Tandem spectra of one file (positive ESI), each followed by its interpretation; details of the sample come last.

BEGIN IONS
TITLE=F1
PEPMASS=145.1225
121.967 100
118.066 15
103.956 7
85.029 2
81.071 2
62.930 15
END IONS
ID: Likely formula C8H16O2 ([M+H]+, ion C8H17O2+). Much of the strong signal is not assigned to this ion. RT = 1138 s

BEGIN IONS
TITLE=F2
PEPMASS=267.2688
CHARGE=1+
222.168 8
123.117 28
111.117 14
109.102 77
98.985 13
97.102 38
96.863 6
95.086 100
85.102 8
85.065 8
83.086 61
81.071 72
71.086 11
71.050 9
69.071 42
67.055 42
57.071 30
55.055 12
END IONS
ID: Tentatively the lipid FOH 18:2 (C18H34O, [M+H]+). (p = 0.53). RT = 1193 s.
Peak assignments: 55.055 = C4H7+; 57.071 = C4H9+; 67.055 = C5H7+; 69.071 = C5H9+; 71.050 = C4H7O+; 71.086 = C5H11+; 81.071 = C6H9+; 83.086 = C6H11+; 85.065 = C5H9O+; 85.102 = C6H13+; 95.086 = C7H11+; 97.102 = C7H13+; 109.102 = C8H13+; 111.117 = C8H15+; 123.117 = C9H15+

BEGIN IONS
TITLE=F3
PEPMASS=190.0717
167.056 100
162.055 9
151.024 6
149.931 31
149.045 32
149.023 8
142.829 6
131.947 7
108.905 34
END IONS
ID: Reads as siloxane background ion. (p = 0.95). RT = 1151 s

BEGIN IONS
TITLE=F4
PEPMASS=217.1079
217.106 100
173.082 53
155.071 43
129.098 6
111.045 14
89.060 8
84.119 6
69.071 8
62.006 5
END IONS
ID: Tentative formulas, best first: C10H17O5+, score 0.64. Top candidate: [M+H]+ of C10H16O5. Under C10H17O5+: assigned ions: 173.082 C8H13O4+, 155.071 C8H11O3+, 111.045 C6H7O2+, 89.060 C4H9O2+, 69.071 C5H9+. RT = 1181 s

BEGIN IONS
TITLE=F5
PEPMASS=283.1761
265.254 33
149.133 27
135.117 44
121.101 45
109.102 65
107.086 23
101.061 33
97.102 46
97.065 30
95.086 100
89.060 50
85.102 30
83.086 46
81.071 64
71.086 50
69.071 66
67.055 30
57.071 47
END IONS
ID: Likely formula C12H26O7 ([M+H]+, ion C12H27O7+). (p = 0.76). RT = 1148 s.
Peak assignments: 57.071 = C4H9+; 67.055 = C5H7+; 69.071 = C5H9+; 71.086 = C5H11+; 81.071 = C6H9+; 83.086 = C6H11+; 85.102 = C6H13+; 89.060 = C4H9O2+; 95.086 = C7H11+; 97.065 = C6H9O+; 97.102 = C7H13+; 101.061 = C5H9O2+; 107.086 = C8H11+; 109.102 = C8H13+; 121.101 = C9H13+; 135.117 = C10H15+; 149.133 = C11H17+
Possible structures for C12H26O7 [M+H]+ (probability): Hexaethylene glycol, OCCOCCOCCOCCOCCOCCO 0.29; none of these 0.71

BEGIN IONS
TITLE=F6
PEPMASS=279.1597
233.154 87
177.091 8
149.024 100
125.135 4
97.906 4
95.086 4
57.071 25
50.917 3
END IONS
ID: [M+H]+ of C16H22O4; probably Dibutyl phthalate, CCCCOC(=O)c1ccccc1C(=O)OCCCC or a near isomer. Likely class: Benzene and substituted derivatives. (p = 0.79). RT = 1164 s.
Peak assignments: 57.071 = C4H9+; 95.086 = C7H11+; 149.024 = C8H5O3+; 177.091 = C11H13O2+; 233.154 = C15H21O2+ (CH2O2 lost)
Possible structures for C16H22O4 [M+H]+ (probability): Dibutyl phthalate, CCCCOC(=O)c1ccccc1C(=O)OCCCC 0.79; Diisobutyl phthalate, CC(C)COC(=O)c1ccccc1C(=O)OCC(C)C 0.04; none of these 0.17

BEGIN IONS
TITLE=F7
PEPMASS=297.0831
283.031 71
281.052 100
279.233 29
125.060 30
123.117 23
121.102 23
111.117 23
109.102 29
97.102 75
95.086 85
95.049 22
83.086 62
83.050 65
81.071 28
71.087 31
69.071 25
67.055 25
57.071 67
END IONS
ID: Reads as metal adduct ion. A better scan would help confirm this. (p = 0.78). RT = 1149 s

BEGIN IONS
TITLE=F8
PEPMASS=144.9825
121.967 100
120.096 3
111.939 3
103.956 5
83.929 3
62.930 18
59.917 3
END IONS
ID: Reads as inorganic or metal-containing ion. (p = 0.80). RT = 1172 s

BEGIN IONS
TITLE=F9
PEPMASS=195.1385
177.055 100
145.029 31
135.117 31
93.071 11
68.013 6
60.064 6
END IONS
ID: Likely formula C12H18O2 ([M+H]+, ion C12H19O2+). Much of the strong signal is not assigned to this ion. RT = 1159 s

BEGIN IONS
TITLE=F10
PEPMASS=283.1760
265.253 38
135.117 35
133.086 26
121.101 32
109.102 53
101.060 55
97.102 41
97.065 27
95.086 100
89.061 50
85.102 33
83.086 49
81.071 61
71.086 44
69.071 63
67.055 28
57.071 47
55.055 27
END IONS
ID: Likely formula C12H26O7 ([M+H]+, ion C12H27O7+). (p = 0.76). RT = 1180 s.
Peak assignments: 55.055 = C4H7+; 57.071 = C4H9+; 67.055 = C5H7+; 69.071 = C5H9+; 71.086 = C5H11+; 81.071 = C6H9+; 83.086 = C6H11+; 85.102 = C6H13+; 89.061 = C4H9O2+; 95.086 = C7H11+; 97.065 = C6H9O+; 97.102 = C7H13+; 101.060 = C5H9O2+; 109.102 = C8H13+; 121.101 = C9H13+; 133.086 = C6H13O3+; 135.117 = C10H15+
Possible structures for C12H26O7 [M+H]+ (probability): Hexaethylene glycol, OCCOCCOCCOCCOCCOCCO 0.29; none of these 0.71

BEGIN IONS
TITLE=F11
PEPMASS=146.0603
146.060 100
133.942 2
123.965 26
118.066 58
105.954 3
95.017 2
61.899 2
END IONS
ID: Composition C9H8NO+; not identified further. A better scan would help confirm this. (p = 0.98). RT = 1140 s.
Peak assignments: 118.066 = C8H8N+ (CO lost); 146.060 = C9H8NO+ precursor

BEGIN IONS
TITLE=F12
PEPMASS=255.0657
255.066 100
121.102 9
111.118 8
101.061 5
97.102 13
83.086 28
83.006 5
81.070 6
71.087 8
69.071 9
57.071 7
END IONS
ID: Small ions: 101.061 C5H9O2+, 97.102 C7H13+, 83.086 C6H11+, 69.071 C5H9+. RT = 1188 s

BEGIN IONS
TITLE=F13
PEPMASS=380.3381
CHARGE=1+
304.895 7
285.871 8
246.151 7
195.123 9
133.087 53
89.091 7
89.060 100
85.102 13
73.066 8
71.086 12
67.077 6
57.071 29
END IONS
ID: [M+NH4]+ of C20H42O5; probably 3,6,9,12-Tetraoxatetracosan-1-ol, CCCCCCCCCCCCOCCOCCOCCOCCO or a near isomer. Likely class: Organooxygen compounds. (p = 0.79). RT = 1141 s.
Peak assignments: 57.071 = C4H9+; 71.086 = C5H11+; 73.066 = C4H9O+; 85.102 = C6H13+; 195.123 = C8H19O5+
Possible structures for C20H42O5 [M+NH4]+ (probability): 3,6,9,12-Tetraoxatetracosan-1-ol, CCCCCCCCCCCCOCCOCCOCCOCCO 0.79; 2-[2-[2-[2-(5-methylundecoxy)ethoxy]ethoxy]ethoxy]ethanol, CCCCCCC(C)CCCCOCCOCCOCCOCCO 0.05; none of these 0.16

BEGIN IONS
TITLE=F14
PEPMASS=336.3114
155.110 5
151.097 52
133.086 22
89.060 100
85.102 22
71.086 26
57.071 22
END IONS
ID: [M+NH4]+ of C18H38O4; probably Triethylene Glycol Monododecyl Ether, CCCCCCCCCCCCOCCOCCOCCO or a near isomer. Likely class: Organooxygen compounds. (p = 0.78). RT = 1143 s.
Peak assignments: 57.071 = C4H9+; 71.086 = C5H11+; 85.102 = C6H13+; 151.097 = C6H15O4+
Possible structures for C18H38O4 [M+NH4]+ (probability): Triethylene Glycol Monododecyl Ether, CCCCCCCCCCCCOCCOCCOCCO 0.78; 2-[2-[2-(10-methylundecoxy)ethoxy]ethoxy]ethanol, CC(C)CCCCCCCCCOCCOCCOCCO 0.03; none of these 0.19

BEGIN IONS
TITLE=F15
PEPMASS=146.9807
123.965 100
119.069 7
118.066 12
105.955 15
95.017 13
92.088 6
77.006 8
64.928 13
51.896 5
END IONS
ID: Reads as inorganic or metal-containing ion. (p = 0.80). RT = 1187 s

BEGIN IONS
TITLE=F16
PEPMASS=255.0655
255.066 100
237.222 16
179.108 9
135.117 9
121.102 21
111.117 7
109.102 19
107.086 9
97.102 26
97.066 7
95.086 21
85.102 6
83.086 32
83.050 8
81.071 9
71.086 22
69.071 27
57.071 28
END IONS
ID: Small ions: 97.066 C6H9O+, 85.102 C6H13+, 83.086 C6H11+, 83.050 C5H7O+, 81.071 C6H9+, 71.086 C5H11+, 69.071 C5H9+, 57.071 C4H9+. RT = 1162 s

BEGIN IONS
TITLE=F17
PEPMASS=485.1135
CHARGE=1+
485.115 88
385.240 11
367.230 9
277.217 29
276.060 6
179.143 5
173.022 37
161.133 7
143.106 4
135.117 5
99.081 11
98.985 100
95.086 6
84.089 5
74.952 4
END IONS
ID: Ion formula probably C23H21F3N2NaO3S+. Another ion of the same compound would help confirm this. (p = 0.87). RT = 1149 s.
Peak assignments: 95.086 = C7H11+; 99.081 = C6H11O+; 135.117 = C10H15+; 143.106 = C8H15O2+; 161.133 = C12H17+; 276.060 = C16H9F2NNa+; 485.115 = C23H21F3N2NaO3S+ precursor

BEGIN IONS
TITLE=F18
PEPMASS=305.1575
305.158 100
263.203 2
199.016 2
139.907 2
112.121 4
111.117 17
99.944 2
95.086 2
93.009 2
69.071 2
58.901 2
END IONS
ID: Likely formula C12H26O7 ([M+Na]+, ion C12H26NaO7+). Another ion of the same compound would help confirm this. (p = 0.70). RT = 1140 s.
Peak assignments: 69.071 = C5H9+; 95.086 = C7H11+; 111.117 = C8H15+; 305.158 = C12H26NaO7+ precursor

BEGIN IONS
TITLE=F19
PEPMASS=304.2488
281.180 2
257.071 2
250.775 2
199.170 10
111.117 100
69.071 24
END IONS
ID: Likely 2,2,4-Trimethyl-1,3-pentadienol diisobutyrate, CC(C)C(=O)OCC(C)(C)C(OC(=O)C(C)C)C(C)C (C16H30O4, [M+NH4]+). Likely class: Carboxylic acids and derivatives. (p = 0.89). RT = 1159 s.
Peak assignments: 69.071 = C5H9+; 111.117 = C8H15+; 199.170 = C12H23O2+
Possible structures for C16H30O4 [M+NH4]+ (probability): 2,2,4-Trimethyl-1,3-pentadienol diisobutyrate, CC(C)C(=O)OCC(C)(C)C(OC(=O)C(C)C)C(C)C 0.89; none of these 0.11

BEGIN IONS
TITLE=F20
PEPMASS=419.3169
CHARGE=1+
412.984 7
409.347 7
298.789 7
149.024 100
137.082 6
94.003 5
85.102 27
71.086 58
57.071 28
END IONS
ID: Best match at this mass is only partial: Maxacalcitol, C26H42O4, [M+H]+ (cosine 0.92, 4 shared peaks). Tentative formulas, best first: C26H43O4+, score 0.85. Top candidate: [M+H]+ of C26H42O4. Under C26H43O4+: fragment formulas: 149.024 C8H5O3+, 85.102 C6H13+, 71.086 C5H11+, 57.071 C4H9+. RT = 1195 s

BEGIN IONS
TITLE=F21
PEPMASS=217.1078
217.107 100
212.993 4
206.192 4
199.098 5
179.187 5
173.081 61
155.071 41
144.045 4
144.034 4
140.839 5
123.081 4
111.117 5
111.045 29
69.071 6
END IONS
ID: [M+H]+ of C10H16O5; best candidate, uncertain: Lactone G (AA-DEG), O=C1CCCCC(=O)OCCOCCO1. (p = 0.65). RT = 1149 s.
Peak assignments: 69.071 = C5H9+; 111.045 = C6H7O2+; 111.117 = C8H15+; 123.081 = C8H11O+ (C2H6O4 lost); 155.071 = C8H11O3+ (C2H6O2 lost); 173.081 = C8H13O4+ (C2H4O lost); 199.098 = C10H15O4+ (H2O lost); 217.107 = C10H17O5+ precursor
Possible structures (probability): Lactone G (AA-DEG), O=C1CCCCC(=O)OCCOCCO1 as [M+H]+ 0.65; bis(2-hydroxyethyl) hexanedioate, O=C(CCCCC(=O)OCCO)OCCO as [M+H-H2O]+ 0.07; 6-[2-(2-hydroxyethoxy)ethoxy]-6-oxohexanoic acid, O=C(O)CCCCC(=O)OCCOCCO as [M+H-H2O]+ 0.06; none of these 0.22

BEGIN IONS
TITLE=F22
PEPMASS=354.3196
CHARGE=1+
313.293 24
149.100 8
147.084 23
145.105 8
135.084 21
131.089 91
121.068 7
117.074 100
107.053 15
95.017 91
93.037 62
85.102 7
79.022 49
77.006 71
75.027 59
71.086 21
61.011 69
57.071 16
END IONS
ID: Small ions: 85.102 C6H13+, 71.086 C5H11+, 57.071 C4H9+. RT = 1145 s

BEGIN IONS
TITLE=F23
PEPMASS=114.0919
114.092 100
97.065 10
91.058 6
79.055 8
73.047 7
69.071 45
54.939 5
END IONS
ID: Composition C6H12NO+; not identified further. A better scan would help confirm this. (p = 0.97). RT = 1145 s.
Peak assignments: 69.071 = C5H9+ (CH3NO lost); 79.055 = C6H7+ (H2O + NH3 lost); 97.065 = C6H9O+ (NH3 lost); 114.092 = C6H12NO+ precursor

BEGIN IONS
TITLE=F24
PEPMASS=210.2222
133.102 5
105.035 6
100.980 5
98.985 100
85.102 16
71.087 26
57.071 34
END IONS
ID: Ion formula probably C14H28N+. Much of the strong signal is not assigned to this ion. RT = 1151 s

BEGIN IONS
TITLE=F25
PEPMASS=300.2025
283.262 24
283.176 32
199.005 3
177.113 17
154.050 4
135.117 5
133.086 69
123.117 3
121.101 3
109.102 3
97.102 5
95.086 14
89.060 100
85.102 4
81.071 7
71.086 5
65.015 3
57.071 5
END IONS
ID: Likely Hexaethylene glycol, OCCOCCOCCOCCOCCOCCO (C12H26O7, [M+NH4]+). Likely class: Organooxygen compounds. (p = 0.90). RT = 1153 s.
Peak assignments: 57.071 = C4H9+; 71.086 = C5H11+; 81.071 = C6H9+; 89.060 = C4H9O2+ (*CCOCCO); 95.086 = C7H11+; 97.102 = C7H13+; 133.086 = C6H13O3+ (*CCOCCOCCO); 135.117 = C10H15+; 283.176 = C12H27O7+ (NH3 lost)
Possible structures for C12H26O7 [M+NH4]+ (probability): Hexaethylene glycol, OCCOCCOCCOCCOCCOCCO 0.90; none of these 0.10

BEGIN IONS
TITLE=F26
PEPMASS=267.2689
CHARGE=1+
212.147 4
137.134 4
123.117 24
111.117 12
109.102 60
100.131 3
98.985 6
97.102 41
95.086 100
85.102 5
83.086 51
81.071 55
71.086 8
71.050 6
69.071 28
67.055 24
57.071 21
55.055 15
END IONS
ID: Tentatively the lipid FOH 18:2 (C18H34O, [M+H]+). (p = 0.53). RT = 1161 s.
Peak assignments: 55.055 = C4H7+; 57.071 = C4H9+; 67.055 = C5H7+; 69.071 = C5H9+; 71.050 = C4H7O+; 71.086 = C5H11+; 81.071 = C6H9+; 83.086 = C6H11+; 85.102 = C6H13+; 95.086 = C7H11+; 97.102 = C7H13+; 109.102 = C8H13+; 111.117 = C8H15+; 123.117 = C9H15+; 137.134 = C10H17+

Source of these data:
Species: Mus musculus
Instrument: Q-Exactive
Study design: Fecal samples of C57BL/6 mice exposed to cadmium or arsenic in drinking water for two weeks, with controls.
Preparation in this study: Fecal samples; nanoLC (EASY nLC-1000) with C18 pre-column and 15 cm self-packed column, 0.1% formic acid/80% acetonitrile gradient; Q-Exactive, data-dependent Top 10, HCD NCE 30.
This injection: material: feces; method: nanoLC Q-Exactive positive DDA; medium: drinking water; time: 2 weeks exposure; strain: C57BL/6
Data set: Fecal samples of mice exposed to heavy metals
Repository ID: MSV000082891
